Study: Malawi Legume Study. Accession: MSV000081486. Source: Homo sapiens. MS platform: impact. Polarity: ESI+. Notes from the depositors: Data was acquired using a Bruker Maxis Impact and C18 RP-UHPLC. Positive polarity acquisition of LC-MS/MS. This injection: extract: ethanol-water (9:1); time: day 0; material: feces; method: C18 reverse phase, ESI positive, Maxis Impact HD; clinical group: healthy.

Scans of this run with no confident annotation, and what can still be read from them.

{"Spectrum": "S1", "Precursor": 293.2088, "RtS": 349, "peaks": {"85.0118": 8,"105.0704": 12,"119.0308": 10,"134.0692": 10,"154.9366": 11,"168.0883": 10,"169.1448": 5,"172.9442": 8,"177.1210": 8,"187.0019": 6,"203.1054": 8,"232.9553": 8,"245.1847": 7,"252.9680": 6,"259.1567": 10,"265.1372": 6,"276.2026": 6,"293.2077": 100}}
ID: Ion formula probably C16H30NaO3+. Another ion of the same compound would help confirm this.

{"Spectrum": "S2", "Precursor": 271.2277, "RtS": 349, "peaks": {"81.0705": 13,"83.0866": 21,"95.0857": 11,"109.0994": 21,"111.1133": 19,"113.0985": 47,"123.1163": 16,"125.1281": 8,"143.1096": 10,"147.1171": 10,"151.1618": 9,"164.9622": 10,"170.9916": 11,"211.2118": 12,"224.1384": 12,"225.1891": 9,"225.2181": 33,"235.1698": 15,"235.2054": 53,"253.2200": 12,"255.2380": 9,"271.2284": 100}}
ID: Ion formula probably C16H31O3+.

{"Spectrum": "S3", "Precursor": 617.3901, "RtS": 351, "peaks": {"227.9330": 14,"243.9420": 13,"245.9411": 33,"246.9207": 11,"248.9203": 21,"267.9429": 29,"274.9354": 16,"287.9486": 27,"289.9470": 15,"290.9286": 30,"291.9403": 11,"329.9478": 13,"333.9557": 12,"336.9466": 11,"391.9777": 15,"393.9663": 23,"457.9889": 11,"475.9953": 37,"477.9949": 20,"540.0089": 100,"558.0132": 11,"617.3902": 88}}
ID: Ion formula probably C30H58NaO11+. The call may need more than this one scan. Much of the strong signal is not assigned to this ion.

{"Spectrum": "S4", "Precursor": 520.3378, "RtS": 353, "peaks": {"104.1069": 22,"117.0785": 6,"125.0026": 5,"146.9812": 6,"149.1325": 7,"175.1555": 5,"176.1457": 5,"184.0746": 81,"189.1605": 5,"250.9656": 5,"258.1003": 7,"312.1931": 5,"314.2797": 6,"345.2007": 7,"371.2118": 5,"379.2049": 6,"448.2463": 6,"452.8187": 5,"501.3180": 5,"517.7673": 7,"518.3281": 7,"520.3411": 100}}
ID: A weak lead: LPC 18:2, C26H50NO7P, [M+H]+.
Peak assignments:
520.3411 C26H51NO7P+ (precursor)
448.2463 C21H39NO7P+ (loss of C5H12)
312.1931 C13H31NO5P+
184.0746 C5H15NO4P+
176.1457 C12H18N+
149.1325 C11H17+
104.1069 C5H14NO+

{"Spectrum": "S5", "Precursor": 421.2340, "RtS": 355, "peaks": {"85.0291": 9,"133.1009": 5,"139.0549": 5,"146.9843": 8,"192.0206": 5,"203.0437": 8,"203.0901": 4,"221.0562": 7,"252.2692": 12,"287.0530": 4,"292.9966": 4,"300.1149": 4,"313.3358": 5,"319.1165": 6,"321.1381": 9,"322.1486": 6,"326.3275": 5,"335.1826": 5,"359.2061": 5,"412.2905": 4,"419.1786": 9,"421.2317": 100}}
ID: Ion formula probably C18H39NaO7P+.

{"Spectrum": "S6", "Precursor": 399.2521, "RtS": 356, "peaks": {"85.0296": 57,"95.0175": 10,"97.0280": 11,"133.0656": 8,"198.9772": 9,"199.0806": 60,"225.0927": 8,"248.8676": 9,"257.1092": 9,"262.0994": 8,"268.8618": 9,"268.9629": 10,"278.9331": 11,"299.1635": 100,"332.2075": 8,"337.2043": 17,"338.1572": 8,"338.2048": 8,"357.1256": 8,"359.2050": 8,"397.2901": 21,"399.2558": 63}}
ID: Ion formula probably C18H40O7P+. Likely class: Organic phosphoric acids and derivatives.
Chance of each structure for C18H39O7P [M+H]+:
Tri(butoxyethyl)phosphate, CCCCOC(C)OP(=O)(OC(C)OCCCC)OC(C)OCCCC, p=36%
none of these, p=64%
Peak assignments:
399.2558 C18H40O7P+ (precursor)
299.1635 C12H28O6P+ (loss of C6H12O)
133.0656 C9H9O+
97.0280 C5H5O2+
85.0296 C4H5O2+

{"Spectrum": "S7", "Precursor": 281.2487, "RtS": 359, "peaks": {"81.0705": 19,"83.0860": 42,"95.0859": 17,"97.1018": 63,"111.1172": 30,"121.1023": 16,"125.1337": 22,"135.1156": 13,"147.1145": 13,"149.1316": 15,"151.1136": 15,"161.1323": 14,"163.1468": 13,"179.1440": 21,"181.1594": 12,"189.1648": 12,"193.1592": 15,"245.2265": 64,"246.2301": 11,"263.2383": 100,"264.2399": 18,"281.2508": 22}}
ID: Likely formula C18H32O2 ([M+H]+, ion C18H33O2+). Likely class: Fatty Acyls.
Peak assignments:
281.2508 C18H33O2+ (precursor)
263.2383 C18H31O+ (loss of H2O)
245.2265 C18H29+ (loss of 2 H2O)
193.1592 C13H21O+ (loss of C5H12O)
181.1594 C12H21O+ (loss of C6H12O)
179.1440 C12H19O+ (loss of C6H14O)
151.1136 C10H15O+ (loss of C8H18O)
125.1337 C9H17+ (loss of C9H16O2)
121.1023 C9H13+ (loss of C9H20O2)
111.1172 C8H15+ (loss of C10H18O2)
97.1018 C7H13+ (loss of C11H20O2)
95.0859 C7H11+ (loss of C11H22O2)
83.0860 C6H11+ (loss of C12H22O2)
81.0705 C6H9+

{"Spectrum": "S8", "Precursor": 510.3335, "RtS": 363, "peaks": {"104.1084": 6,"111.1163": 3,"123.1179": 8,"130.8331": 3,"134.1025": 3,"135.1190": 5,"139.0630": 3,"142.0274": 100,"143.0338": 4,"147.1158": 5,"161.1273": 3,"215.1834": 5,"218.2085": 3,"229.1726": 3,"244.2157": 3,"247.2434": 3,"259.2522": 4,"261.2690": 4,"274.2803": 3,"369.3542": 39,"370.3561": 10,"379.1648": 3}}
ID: By mass alone: 135.1190 C10H15+, 123.1179 C9H15+, 104.1084 C5H14NO+.
